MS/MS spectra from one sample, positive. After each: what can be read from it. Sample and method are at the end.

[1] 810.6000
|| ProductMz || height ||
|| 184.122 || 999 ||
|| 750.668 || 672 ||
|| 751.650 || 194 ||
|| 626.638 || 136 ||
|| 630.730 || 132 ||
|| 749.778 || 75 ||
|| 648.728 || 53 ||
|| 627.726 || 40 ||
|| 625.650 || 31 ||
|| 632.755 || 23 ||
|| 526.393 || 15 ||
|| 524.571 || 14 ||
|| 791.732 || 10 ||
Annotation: Composition C46H85NO8P+; not identified further. This scan alone may not settle the call. Some main peaks are unassigned, so the spectrum may be mixed. Eluted at 21.1 min.

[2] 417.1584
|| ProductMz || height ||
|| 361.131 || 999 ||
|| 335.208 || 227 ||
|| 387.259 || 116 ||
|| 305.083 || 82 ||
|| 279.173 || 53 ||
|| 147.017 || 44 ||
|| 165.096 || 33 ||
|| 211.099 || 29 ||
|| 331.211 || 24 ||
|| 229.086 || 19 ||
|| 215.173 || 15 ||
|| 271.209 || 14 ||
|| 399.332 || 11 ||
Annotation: Composition C19H31O6P2+; not identified further. This scan alone may not settle the call. Eluted at 20.6 min.

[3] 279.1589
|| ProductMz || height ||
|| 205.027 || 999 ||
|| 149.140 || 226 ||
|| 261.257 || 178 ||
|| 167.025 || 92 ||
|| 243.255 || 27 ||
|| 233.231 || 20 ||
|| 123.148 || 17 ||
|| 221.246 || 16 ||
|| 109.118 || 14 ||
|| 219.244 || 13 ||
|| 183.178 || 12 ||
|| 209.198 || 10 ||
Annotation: Composition C16H23O4+; not identified further. This scan alone may not settle the call. Some main peaks are unassigned, so the spectrum may be mixed. Eluted at 21.2 min.

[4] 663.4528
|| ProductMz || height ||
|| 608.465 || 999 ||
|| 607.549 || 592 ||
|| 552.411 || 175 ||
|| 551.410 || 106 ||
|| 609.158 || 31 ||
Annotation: Composition C42H64O4P+; not identified further. This scan alone may not settle the call. Some main peaks are unassigned, so the spectrum may be mixed. Eluted at 21.3 min.

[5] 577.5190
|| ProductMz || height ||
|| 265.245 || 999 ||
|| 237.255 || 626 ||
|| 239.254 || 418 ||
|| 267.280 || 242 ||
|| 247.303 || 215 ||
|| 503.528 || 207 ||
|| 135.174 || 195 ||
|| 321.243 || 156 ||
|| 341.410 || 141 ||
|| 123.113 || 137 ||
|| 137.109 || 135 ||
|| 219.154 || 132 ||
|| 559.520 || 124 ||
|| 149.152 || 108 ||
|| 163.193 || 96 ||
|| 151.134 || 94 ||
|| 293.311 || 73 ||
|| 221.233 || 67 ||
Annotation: Ion formula probably C37H69O4+. This scan alone may not settle the call. Some main peaks are unassigned, so the spectrum may be mixed. Eluted at 21.1 min.

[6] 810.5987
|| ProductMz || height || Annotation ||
|| 184.037 || 999 || C4H11NO5P+ ||
|| 750.598 || 365 ||  ||
|| 751.592 || 112 ||  ||
|| 626.578 || 68 ||  ||
|| 749.660 || 43 ||  ||
|| 528.453 || 19 ||  ||
|| 627.563 || 16 ||  ||
|| 522.384 || 13 ||  ||
|| 625.621 || 12 ||  ||
Annotation: Likely formula C46H84NO8P ([M+H]+, ion C46H85NO8P+). Class: Glycerophospholipids. Eluted at 20.7 min.

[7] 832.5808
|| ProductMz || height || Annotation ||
|| 649.518 || 999 ||  ||
|| 146.982 || 437 || C2H5NaO4P+ ||
|| 627.536 || 150 || C41H71O4+ ||
|| 773.510 || 128 || C43H75NaO8P+ (C3H9N lost) ||
|| 341.306 || 87 || C21H41O3+ ||
|| 489.238 || 53 || C25H39NaO6P+ ||
|| 832.584 || 27 || C46H84NNaO8P+ precursor ||
|| 469.270 || 19 ||  ||
|| 203.180 || 13 ||  ||
|| 95.085 || 12 ||  ||
Annotation: Tentatively the lipid PC 38:4 (C46H84NO8P, [M+Na]+). Eluted at 20.9 min.

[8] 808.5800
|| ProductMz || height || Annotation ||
|| 625.518 || 999 ||  ||
|| 146.982 || 665 || C2H5NaO4P+ ||
|| 749.510 || 608 || C41H75NaO8P+ (C3H9N lost) ||
|| 808.585 || 391 || C44H84NNaO8P+ precursor ||
|| 603.536 || 346 || C39H71O4+ ||
|| 184.074 || 105 ||  ||
|| 626.522 || 93 ||  ||
|| 750.517 || 63 ||  ||
|| 467.255 || 49 || C23H41NaO6P+ ||
|| 604.540 || 33 ||  ||
|| 526.328 || 20 ||  ||
|| 504.345 || 18 ||  ||
|| 265.253 || 18 ||  ||
Annotation: Likely formula C44H84NO8P ([M+Na]+, ion C44H84NNaO8P+). Class: Glycerophospholipids. Eluted at 20.8 min.

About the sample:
Organism or sample type: Homo sapiens
Mass spectrometer: LTQ Orbitrap Velos
Study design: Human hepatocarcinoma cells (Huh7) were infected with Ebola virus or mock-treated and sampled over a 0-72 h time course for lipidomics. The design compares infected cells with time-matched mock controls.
Treatment: Ebola virus infection
Material: hepatocarcinoma cell line cells
Method: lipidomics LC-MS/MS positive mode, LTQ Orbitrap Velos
Time: 24 h
Extract: chloroform/methanol lipid phase (MPLEx)
Data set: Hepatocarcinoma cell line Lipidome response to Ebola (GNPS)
